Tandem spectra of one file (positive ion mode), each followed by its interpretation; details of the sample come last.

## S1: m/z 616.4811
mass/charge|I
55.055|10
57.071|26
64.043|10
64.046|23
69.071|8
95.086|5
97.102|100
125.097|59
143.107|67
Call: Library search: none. No formula scored well. By mass alone: 143.107 C8H15O2+, 125.097 C8H13O+, 97.102 C7H13+, 95.086 C7H11+. Retention time: 7.9 min.

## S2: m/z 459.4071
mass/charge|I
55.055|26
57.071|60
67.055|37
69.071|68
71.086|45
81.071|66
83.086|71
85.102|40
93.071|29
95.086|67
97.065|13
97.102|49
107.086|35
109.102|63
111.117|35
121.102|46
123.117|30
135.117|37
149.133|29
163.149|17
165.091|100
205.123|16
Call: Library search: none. No formula scored well. By mass alone: 165.091 C10H13O2+, 111.117 C8H15+, 109.102 C8H13+, 97.102 C7H13+, 95.086 C7H11+, 85.102 C6H13+, 83.086 C6H11+, 67.055 C5H7+. Retention time: 7.9 min.

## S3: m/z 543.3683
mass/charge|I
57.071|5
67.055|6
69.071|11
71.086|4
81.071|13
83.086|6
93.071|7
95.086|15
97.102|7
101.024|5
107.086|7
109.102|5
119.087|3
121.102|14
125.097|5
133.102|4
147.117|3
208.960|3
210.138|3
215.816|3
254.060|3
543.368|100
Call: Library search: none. No formula scored well. By mass alone: 147.117 C11H15+, 125.097 C8H13O+, 109.102 C8H13+, 101.024 C4H5O3+, 95.086 C7H11+, 93.071 C7H9+, 83.086 C6H11+. Retention time: 7.9 min.

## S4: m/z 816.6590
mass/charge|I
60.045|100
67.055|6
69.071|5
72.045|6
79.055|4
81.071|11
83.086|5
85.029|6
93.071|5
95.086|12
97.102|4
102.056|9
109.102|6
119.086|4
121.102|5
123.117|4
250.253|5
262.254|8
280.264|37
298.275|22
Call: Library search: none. No formula scored well. By mass alone: 109.102 C8H13+, 102.056 C4H8NO2+, 95.086 C7H11+, 85.029 C4H5O2+, 83.086 C6H11+, 81.071 C6H9+, 72.045 C3H6NO+. Retention time: 8.0 min.

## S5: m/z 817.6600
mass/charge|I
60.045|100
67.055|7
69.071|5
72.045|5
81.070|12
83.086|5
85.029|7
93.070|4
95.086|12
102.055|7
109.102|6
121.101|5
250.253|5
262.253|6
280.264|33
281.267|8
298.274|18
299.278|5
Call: Tentatively the lipid HexCer 40:1;O4 (C46H89NO10, [M+H]+). The selected precursor is its M+1 isotope peak. Retention time: 8.0 min.

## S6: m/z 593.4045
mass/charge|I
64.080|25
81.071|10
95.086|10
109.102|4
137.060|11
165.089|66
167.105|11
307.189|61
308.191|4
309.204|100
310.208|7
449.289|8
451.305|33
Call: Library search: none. No formula scored well. By mass alone: 95.086 C7H11+, 81.071 C6H9+. Retention time: 8.0 min.

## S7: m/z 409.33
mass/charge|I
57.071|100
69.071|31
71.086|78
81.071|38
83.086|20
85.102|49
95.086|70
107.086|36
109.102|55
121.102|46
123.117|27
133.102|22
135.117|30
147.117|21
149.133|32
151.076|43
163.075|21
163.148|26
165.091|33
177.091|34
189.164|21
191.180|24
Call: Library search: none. No formula scored well. By mass alone: 149.133 C11H17+, 109.102 C8H13+, 107.086 C8H11+, 95.086 C7H11+, 85.102 C6H13+, 81.071 C6H9+, 71.086 C5H11+, 69.071 C5H9+. Retention time: 8.0 min.

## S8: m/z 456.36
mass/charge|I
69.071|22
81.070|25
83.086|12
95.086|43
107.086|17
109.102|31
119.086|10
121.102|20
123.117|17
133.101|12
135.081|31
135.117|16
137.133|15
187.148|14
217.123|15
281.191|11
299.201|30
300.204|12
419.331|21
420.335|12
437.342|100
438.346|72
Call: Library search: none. No formula scored well. By mass alone: 137.133 C10H17+, 135.081 C9H11O+, 123.117 C9H15+, 109.102 C8H13+, 107.086 C8H11+, 95.086 C7H11+, 81.070 C6H9+, 69.071 C5H9+. Retention time: 8.0 min.

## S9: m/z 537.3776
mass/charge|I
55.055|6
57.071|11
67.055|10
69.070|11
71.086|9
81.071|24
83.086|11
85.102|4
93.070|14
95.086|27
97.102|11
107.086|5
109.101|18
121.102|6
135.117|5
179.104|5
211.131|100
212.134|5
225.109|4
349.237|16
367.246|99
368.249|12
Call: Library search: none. No formula scored well. By mass alone: 109.101 C8H13+, 97.102 C7H13+, 95.086 C7H11+, 93.070 C7H9+, 83.086 C6H11+, 81.071 C6H9+, 69.070 C5H9+, 67.055 C5H7+. Retention time: 8.0 min.

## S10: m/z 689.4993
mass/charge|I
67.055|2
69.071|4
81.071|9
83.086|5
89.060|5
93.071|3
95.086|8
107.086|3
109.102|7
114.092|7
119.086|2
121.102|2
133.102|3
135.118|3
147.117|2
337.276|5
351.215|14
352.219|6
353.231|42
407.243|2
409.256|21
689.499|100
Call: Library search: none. No formula scored well. By mass alone: 147.117 C11H15+, 109.102 C8H13+, 107.086 C8H11+, 93.071 C7H9+, 89.060 C4H9O2+, 83.086 C6H11+, 81.071 C6H9+, 69.071 C5H9+. Retention time: 8.0 min.

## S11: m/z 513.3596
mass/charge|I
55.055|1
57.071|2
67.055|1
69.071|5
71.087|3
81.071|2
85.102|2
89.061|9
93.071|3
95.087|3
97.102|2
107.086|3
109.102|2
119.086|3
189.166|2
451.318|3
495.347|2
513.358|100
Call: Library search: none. No formula scored well. By mass alone: 119.086 C9H11+, 97.102 C7H13+. Retention time: 8.0 min.

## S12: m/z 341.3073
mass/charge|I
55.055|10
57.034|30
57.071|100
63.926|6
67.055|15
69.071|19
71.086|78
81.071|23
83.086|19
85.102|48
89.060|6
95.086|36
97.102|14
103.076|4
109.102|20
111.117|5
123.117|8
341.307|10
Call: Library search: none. No formula scored well. By mass alone: 123.117 C9H15+, 109.102 C8H13+, 97.102 C7H13+, 95.086 C7H11+, 89.060 C4H9O2+, 85.102 C6H13+, 83.086 C6H11+, 81.071 C6H9+. Retention time: 8.0 min.

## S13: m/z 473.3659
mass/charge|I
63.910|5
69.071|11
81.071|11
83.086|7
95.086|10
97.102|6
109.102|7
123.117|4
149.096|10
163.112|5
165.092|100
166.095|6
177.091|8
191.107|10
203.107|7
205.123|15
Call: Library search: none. No formula scored well. By mass alone: 165.092 C10H13O2+, 149.096 C10H13O+, 109.102 C8H13+, 97.102 C7H13+, 95.086 C7H11+, 83.086 C6H11+, 81.071 C6H9+. Retention time: 8.0 min.

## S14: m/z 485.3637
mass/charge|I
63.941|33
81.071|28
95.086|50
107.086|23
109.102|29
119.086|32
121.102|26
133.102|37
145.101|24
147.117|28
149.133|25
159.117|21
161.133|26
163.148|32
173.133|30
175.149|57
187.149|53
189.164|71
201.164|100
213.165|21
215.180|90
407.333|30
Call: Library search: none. No formula scored well. By mass alone: 173.133 C13H17+, 163.148 C12H19+, 161.133 C12H17+, 147.117 C11H15+, 119.086 C9H11+, 109.102 C8H13+, 95.086 C7H11+, 81.071 C6H9+. Retention time: 8.0 min.

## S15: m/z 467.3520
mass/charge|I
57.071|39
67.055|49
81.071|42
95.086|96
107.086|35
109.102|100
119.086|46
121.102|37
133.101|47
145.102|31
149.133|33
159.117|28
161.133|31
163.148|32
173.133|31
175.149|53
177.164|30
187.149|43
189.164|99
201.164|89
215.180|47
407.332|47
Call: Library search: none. No formula scored well. By mass alone: 163.148 C12H19+, 149.133 C11H17+, 145.102 C11H13+, 119.086 C9H11+, 109.102 C8H13+, 107.086 C8H11+, 95.086 C7H11+, 81.071 C6H9+. Retention time: 8.0 min.

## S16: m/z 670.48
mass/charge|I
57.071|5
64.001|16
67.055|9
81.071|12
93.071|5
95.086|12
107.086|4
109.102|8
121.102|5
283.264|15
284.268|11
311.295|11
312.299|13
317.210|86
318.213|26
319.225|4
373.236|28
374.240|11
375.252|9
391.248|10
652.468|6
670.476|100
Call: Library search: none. No formula scored well. By mass alone: 109.102 C8H13+, 95.086 C7H11+. Retention time: 8.0 min.

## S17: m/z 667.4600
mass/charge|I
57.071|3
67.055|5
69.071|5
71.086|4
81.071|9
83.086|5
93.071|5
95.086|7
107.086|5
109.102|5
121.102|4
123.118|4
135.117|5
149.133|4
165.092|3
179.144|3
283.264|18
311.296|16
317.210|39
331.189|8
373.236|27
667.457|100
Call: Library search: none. No formula scored well. By mass alone: 165.092 C10H13O2+, 149.133 C11H17+, 109.102 C8H13+, 107.086 C8H11+, 95.086 C7H11+, 83.086 C6H11+. Retention time: 8.1 min.

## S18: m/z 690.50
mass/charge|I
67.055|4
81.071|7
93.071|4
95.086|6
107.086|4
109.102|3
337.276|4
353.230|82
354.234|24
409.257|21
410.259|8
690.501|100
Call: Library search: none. No formula scored well. By mass alone: 95.086 C7H11+, 81.071 C6H9+, 67.055 C5H7+. Retention time: 8.1 min.

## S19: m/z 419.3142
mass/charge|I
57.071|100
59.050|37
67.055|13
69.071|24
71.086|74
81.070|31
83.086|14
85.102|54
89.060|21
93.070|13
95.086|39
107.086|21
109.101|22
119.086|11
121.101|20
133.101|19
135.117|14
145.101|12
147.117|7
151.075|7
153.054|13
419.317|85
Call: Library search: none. No formula scored well. By mass alone: 109.101 C8H13+, 95.086 C7H11+, 89.060 C4H9O2+, 85.102 C6H13+, 81.070 C6H9+, 71.086 C5H11+, 69.071 C5H9+, 59.050 C3H7O+. Commonly read as 89.060 (polyethylene glycol unit), though other structures fit. Retention time: 8.1 min.

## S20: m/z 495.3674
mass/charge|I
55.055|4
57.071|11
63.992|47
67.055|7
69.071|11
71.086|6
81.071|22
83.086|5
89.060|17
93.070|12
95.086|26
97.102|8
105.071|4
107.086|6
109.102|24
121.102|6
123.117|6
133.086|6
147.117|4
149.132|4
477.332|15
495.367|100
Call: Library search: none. No formula scored well. By mass alone: 109.102 C8H13+, 95.086 C7H11+, 93.070 C7H9+, 89.060 C4H9O2+, 81.071 C6H9+, 69.071 C5H9+, 67.055 C5H7+, 57.071 C4H9+. Commonly read as 89.060 (polyethylene glycol unit), though other structures fit. Retention time: 8.1 min.

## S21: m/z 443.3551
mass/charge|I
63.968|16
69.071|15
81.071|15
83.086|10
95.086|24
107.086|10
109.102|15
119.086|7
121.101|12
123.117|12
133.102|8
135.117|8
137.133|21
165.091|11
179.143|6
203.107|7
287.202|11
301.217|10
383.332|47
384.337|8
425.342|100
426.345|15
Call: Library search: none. No formula scored well. By mass alone: 137.133 C10H17+, 123.117 C9H15+, 119.086 C9H11+, 109.102 C8H13+, 107.086 C8H11+, 95.086 C7H11+, 81.071 C6H9+, 69.071 C5H9+. Retention time: 8.1 min.

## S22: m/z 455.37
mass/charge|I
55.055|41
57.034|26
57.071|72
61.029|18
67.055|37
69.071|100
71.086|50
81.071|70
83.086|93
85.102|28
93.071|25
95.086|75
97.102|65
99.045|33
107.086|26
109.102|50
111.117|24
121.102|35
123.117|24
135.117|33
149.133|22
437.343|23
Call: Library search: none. No formula scored well. By mass alone: 109.102 C8H13+, 97.102 C7H13+, 95.086 C7H11+, 83.086 C6H11+, 81.071 C6H9+, 71.086 C5H11+, 69.071 C5H9+, 67.055 C5H7+. Retention time: 8.1 min.

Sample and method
Organism or sample type: Euphorbiaceae
MS platform: Q-Exactive Plus
Preparation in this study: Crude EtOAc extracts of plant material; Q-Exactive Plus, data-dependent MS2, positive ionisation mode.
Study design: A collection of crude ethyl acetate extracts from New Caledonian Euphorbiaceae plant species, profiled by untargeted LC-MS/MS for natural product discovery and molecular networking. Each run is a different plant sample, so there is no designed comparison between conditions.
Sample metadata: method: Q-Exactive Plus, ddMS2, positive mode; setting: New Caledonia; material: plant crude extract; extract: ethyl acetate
Project: New Caledonian Euphorbiaceae part1
